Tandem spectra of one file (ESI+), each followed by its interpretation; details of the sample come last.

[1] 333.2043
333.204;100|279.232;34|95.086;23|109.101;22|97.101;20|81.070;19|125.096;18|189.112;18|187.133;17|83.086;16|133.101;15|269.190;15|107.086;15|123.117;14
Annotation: Mass differences fit CH2O2 + H2O to 269.190. Low-mass fragments fit 123.117 C9H15+, 109.101 C8H13+, 107.086 C8H11+, 97.101 C7H13+, 95.086 C7H11+, 83.086 C6H11+, 81.070 C6H9+. Retention 303 s.

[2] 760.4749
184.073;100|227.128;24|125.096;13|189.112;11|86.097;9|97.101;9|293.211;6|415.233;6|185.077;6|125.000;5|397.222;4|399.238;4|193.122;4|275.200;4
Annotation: Low-mass fragments fit 97.101 C7H13+, 86.097 C5H12N+. Retention 307 s.

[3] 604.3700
227.128;100 "C12H19O4+"|189.112;52 "C9H17O4+"|125.096;52|399.238;36 "C21H35O7+"|97.101;35 "C7H13+"|109.101;27 "C8H13+"|397.222;18 "C21H33O7+"|67.055;18 "C5H7+"|415.233;18 "C21H35O8+ (loss of C9H19NO3)"|245.138;16 "C12H21O5+"|107.086;15 "C8H11+"|83.086;14 "C6H11+"|569.333;12 "C30H49O10+ (loss of H2O + NH3)"|81.070;12 "C6H9+"
Annotation: Tentative composition C30H54NO11+. Retention 303 s.

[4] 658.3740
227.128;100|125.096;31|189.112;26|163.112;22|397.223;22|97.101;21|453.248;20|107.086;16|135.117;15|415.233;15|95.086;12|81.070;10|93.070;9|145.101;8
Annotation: Low-mass fragments fit 145.101 C11H13+, 135.117 C10H15+, 107.086 C8H11+, 97.101 C7H13+, 95.086 C7H11+, 93.070 C7H9+, 81.070 C6H9+. Retention 302 s.

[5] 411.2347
199.169;100 "C12H23O2+"|411.235;58 "C20H36NaO7+ (precursor)"|200.173;23|95.086;5 "C7H11+"|93.070;4 "C7H9+"|81.070;4|109.101;4|125.096;3|99.044;3|107.086;3|71.086;2|121.101;2|127.112;2|89.060;2
Annotation: C20H36NaO7+; most likely C20H36O7 as [M+Na]+. No structure assigned. A better scan would help confirm this. Retention 303 s.

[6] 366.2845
199.169;100 "C12H23O2+ (loss of C6H17NO4)"|267.159;41|209.117;22|135.080;17 "C9H11O+"|249.148;13|71.086;9 "C5H11+"|95.086;9 "C7H11+"|81.070;8 "C6H9+"|107.085;8 "C8H11+"|121.101;7|89.060;7 "C4H9O2+"|93.070;6 "C7H9+"|99.044;6 "C5H7O2+"|167.107;6 "C10H15O2+ (loss of C8H25NO4)"
Annotation: [M+NH4]+ of C18H36O6; a weak lead is 2-[2-[2-(2-hydroxyethoxy)ethoxy]ethoxy]ethyl decanoate, CCCCCCCCCC(=O)OCCOCCOCCOCCO or something close to it. Class: Fatty Acyls. Retention 305 s.
Ranked candidates for C18H36O6 [M+NH4]+: 2-[2-[2-(2-hydroxyethoxy)ethoxy]ethoxy]ethyl decanoate, CCCCCCCCCC(=O)OCCOCCOCCOCCO: 35%; other: 65%

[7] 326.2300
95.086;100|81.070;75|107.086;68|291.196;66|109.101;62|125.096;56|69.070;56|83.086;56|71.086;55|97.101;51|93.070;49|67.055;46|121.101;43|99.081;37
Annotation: Low-mass fragments fit 109.101 C8H13+, 107.086 C8H11+, 97.101 C7H13+, 95.086 C7H11+, 93.070 C7H9+, 83.086 C6H11+, 81.070 C6H9+, 71.086 C5H11+, 69.070 C5H9+, 67.055 C5H7+. Retention 304 s.

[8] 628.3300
187.112;100 "C13H15O+"|107.049;72 "C7H7O+"|95.086;71 "C7H11+"|575.279;66 "C38H39O5+ (loss of 2 H2O + NH3)"|223.076;61 "C15H11O2+"|137.133;59 "C10H17+"|133.065;51 "C9H9O+"|81.070;50 "C6H9+"|227.127;41 "C12H19O4+"|89.060;41|107.086;41 "C8H11+"|305.153;39 "C21H21O2+"|125.096;38|279.138;34 "C19H19O2+"
Annotation: C38H46NO7+; most likely C38H42O7 as [M+NH4]+. No structure assigned. A better scan would help confirm this. Retention 306 s.

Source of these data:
Source: Homo sapiens
Instrument: Q Exactive
Study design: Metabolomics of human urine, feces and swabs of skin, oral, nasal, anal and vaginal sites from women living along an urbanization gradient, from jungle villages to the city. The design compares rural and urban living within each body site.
Material: arm skin
Method: C18 positive ESI, Q Exactive
Clinical group: healthy
Extract: ethanol-water (9:1)
Data set: Amerindians UrbanizationGradient
